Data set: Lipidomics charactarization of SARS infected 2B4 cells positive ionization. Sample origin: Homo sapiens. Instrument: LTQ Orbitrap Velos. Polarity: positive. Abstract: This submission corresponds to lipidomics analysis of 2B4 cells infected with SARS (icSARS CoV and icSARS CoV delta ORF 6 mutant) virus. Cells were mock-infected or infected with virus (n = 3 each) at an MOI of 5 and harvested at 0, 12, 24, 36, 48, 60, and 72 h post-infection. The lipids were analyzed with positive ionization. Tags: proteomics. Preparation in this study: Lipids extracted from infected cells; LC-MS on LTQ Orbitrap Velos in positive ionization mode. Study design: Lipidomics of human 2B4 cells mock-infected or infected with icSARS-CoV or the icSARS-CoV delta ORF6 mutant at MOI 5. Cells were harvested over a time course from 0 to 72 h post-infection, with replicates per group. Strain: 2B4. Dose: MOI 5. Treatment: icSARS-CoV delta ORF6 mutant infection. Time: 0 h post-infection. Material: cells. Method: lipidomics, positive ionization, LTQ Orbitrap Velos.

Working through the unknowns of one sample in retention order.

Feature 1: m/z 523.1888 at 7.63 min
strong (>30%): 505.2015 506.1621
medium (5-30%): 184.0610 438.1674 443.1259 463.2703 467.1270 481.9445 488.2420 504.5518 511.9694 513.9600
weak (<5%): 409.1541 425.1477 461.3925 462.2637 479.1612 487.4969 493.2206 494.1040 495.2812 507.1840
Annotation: Losses from the precursor: NH3 to 506.1621, C4H8 to 467.1270. No confident formula. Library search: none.

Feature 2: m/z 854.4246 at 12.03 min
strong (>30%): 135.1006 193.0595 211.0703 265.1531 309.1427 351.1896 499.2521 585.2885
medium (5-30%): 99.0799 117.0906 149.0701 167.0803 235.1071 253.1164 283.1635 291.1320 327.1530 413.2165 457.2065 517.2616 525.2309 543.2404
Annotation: By mass alone: 135.1006 C6H15O3+, 117.0906 C6H13O2+, 99.0799 C6H11O+. No confident formula. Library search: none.

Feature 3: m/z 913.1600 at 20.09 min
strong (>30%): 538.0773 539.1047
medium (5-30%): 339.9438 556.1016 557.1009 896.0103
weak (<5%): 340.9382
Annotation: [M+H]+ of C27H44N7O20P3S; a weak lead is 3-Hydroxy-3-methylglutaryl-CoA, CC(O)(CC(=O)O)CC(=O)SCCNC(=O)CCNC(=O)C(O)C(C)(C)COP(=O)(O)OP(=O)(O)OCC1OC(n2cnc3c(N)ncnc32)C(O)C1OP(=O)(O)O or something close to it. What was isolated is the M+1 isotope of that ion. (p = 0.58)

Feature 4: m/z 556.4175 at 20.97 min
strong (>30%): 115.0748 [C6H11O2+] 195.1371 [C12H19O2+] 256.2621 [C16H34NO+] 270.2776 [C17H36NO+] 297.1683 [C16H25O5+] 304.2831 [C17H38NO3+] 556.4170 [C31H58NO7+ (precursor)]
medium (5-30%): 104.0702 [C4H10NO2+] 109.1007 [C8H13+] 139.0746 [C8H11O2+] 151.0746 [C9H11O2+] 155.1058 [C9H15O2+] 169.0850 [C9H13O3+] 181.0849 [C10H13O3+] 197.0799 [C10H13O4+] 213.1111 [C11H17O4+] 241.1057 [C12H17O5+] 330.2621 [C18H36NO4+] 360.2727 [C19H38NO5+ (loss of C12H20O2)] 361.2801 374.2152 [C18H32NO7+ (loss of C13H26)] 508.3958 [C30H54NO5+ (loss of CH4O2)]
Annotation: Ion formula probably C31H58NO7+. (p = 0.64)

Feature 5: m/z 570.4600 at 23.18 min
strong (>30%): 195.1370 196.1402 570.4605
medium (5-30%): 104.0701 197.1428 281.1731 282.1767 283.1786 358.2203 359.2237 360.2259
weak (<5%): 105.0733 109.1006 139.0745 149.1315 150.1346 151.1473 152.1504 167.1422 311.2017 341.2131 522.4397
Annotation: By mass alone: 151.1473 C11H19+, 149.1315 C11H17+, 109.1006 C8H13+, 104.0701 C4H10NO2+. No confident formula. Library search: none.

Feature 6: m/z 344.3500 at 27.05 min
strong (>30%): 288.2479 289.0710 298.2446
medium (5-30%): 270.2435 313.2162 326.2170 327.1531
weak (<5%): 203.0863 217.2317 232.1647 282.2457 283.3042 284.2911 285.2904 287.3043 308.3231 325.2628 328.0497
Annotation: Ion formula probably C21H46NO2+.

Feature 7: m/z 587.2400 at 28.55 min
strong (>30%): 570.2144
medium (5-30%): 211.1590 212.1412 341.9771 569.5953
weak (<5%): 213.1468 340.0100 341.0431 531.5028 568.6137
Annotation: Losses from the precursor: NH3 to 570.2144. Candidate ion formulas, none certain: C30H37ClFN4O5+ 0.13; C29H37FN4O6P+ 0.10. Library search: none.

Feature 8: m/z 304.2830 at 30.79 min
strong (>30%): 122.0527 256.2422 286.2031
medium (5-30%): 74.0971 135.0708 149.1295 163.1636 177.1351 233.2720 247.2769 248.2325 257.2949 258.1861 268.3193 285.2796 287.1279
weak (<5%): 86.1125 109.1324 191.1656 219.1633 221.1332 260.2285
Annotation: Ion formula probably C17H38NO3+.

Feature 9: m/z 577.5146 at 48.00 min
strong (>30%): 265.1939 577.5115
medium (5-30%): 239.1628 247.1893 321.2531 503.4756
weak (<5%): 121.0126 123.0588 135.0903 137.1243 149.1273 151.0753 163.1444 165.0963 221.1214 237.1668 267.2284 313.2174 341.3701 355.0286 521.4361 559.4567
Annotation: By mass alone: 151.0753 C9H11O2+, 149.1273 C6H17N2O2+, 135.0903 C8H11N2+. No confident formula. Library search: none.

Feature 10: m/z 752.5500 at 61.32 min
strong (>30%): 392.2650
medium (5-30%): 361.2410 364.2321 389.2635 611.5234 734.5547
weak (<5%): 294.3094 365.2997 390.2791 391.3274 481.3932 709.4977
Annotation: Ion formula probably C43H79NO7P+. (p = 0.65)

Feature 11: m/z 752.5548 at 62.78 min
strong (>30%): 392.2658
medium (5-30%): 361.2279 364.2211 389.2856 611.5491 [C38H76O3P+ (loss of C5H3NO4)] 734.5440 [C43H77NO6P+ (loss of H2O)]
weak (<5%): 365.2664 390.2481 709.5289
Annotation: Ion formula probably C43H79NO7P+. (p = 0.69)

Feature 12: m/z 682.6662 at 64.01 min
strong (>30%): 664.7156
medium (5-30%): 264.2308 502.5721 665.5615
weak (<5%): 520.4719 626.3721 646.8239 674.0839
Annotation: Ion formula probably C43H88NO4+. Some main peaks are unassigned, so the spectrum may be mixed.

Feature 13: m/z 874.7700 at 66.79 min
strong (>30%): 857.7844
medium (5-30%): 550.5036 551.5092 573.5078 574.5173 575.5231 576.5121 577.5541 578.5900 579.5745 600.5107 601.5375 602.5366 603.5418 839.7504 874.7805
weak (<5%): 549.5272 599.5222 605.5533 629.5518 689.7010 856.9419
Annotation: Ion formula probably C55H102NO6+. What was isolated is the M+2 isotope of that ion.

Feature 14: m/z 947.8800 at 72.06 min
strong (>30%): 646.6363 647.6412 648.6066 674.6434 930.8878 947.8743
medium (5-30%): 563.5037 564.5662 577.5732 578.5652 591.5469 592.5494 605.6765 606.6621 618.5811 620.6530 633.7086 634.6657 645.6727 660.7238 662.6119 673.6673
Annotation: Ion formula probably C60H116NO6+. What was isolated is the M+1 isotope of that ion.

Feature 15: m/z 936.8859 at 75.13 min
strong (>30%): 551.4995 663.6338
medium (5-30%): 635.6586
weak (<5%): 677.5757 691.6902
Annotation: Ion formula probably C59H118NO6+.

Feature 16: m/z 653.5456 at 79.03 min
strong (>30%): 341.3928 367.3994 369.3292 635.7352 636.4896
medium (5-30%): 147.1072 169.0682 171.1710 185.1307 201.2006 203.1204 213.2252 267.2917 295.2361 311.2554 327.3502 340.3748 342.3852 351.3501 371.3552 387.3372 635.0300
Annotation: Ion formula probably C43H73O4+. Some main peaks are unassigned, so the spectrum may be mixed.

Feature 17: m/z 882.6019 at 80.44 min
strong (>30%): 283.0455 [C15H9NO5+•] 580.5410 581.5875 [C41H75N+•] 599.5748 [C41H75O2+] 600.5594 608.5242 [C37H70NO5+] 609.7234 622.5674 623.6324 [C41H83O3+] 625.5626 [C39H78O3P+]
medium (5-30%): 287.0291 [C11H12O7P+] 607.6114 621.4874 626.4620 [C35H64NO8+] 641.5759 697.3594 723.4680 797.7678 823.6450 855.0264 863.7987 865.7586
Annotation: Ion formula probably C45H89NO13P+. (p = 0.58)

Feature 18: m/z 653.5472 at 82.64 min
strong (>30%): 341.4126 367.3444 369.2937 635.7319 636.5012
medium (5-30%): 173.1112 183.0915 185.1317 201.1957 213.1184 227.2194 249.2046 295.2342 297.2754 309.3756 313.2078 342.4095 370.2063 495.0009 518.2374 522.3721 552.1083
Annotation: Ion formula probably C43H73O4+. Some main peaks are unassigned, so the spectrum may be mixed.
